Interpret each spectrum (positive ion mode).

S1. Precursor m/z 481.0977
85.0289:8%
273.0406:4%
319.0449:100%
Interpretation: Tentatively Gossypin, O=c1c(O)c(-c2ccc(O)c(O)c2)oc2c(OC3OC(CO)C(O)C(O)C3O)c(O)cc(O)c12 or a related isomer (C21H20O13, [M+H]+). Likely class: Flavonoids.
Assigned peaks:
- 85.0289: C4H5O2+
- 319.0449: C15H11O8+
Structure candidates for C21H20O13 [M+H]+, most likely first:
- Gossypin, O=c1c(O)c(-c2ccc(O)c(O)c2)oc2c(OC3OC(CO)C(O)C(O)C3O)c(O)cc(O)c12, p=0.36
- Myricetin-3-O-galactoside, O=c1c(OC2OC(CO)C(O)C(O)C2O)c(-c2cc(O)c(O)c(O)c2)oc2cc(O)cc(O)c12, p=0.06
- none of these, p=0.58

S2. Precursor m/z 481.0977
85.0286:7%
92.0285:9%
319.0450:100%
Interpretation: Tentatively Quercetagitrin, O=c1c(O)c(-c2ccc(O)c(O)c2)oc2cc(OC3OC(CO)C(O)C(O)C3O)c(O)c(O)c12 or a related isomer (C21H20O13, [M+H]+). Likely class: Flavonoids.
Assigned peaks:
- 85.0286: C4H5O2+
- 319.0450: C15H11O8+
Structure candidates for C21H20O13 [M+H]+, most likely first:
- Myricetin-3-O-galactoside, O=c1c(OC2OC(CO)C(O)C(O)C2O)c(-c2cc(O)c(O)c(O)c2)oc2cc(O)cc(O)c12, p=0.30
- Gossypin, O=c1c(O)c(-c2ccc(O)c(O)c2)oc2c(OC3OC(CO)C(O)C(O)C3O)c(O)cc(O)c12, p=0.06
- Quercetagitrin, O=c1c(O)c(-c2ccc(O)c(O)c2)oc2cc(OC3OC(CO)C(O)C(O)C3O)c(O)c(O)c12, p=0.04
- Gossypetin 3 inverted exclamation marka-O-glucoside, O=c1c(O)c(-c2ccc(O)c(OC3OC(CO)C(O)C(O)C3O)c2)oc2c(O)c(O)cc(O)c12, p=0.04
- none of these, p=0.56

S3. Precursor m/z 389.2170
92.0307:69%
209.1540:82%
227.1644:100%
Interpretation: Ion formula probably C19H33O8+.
Assigned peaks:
- 209.1540: C13H21O2+
- 227.1644: C13H23O3+
Structure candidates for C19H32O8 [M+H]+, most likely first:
- 9,13-Dihydroxy-4-megastigmen-3-one 9-glucoside, CC(CCC1C(CO)=CC(=O)CC1(C)C)OC1OC(CO)C(O)C(O)C1O, p=0.37
- CC(CCC1C2(C)COC1(C)CC(=O)C2)OC1OC(CO)C(O)C(O)C1O, p=0.05
- none of these, p=0.58
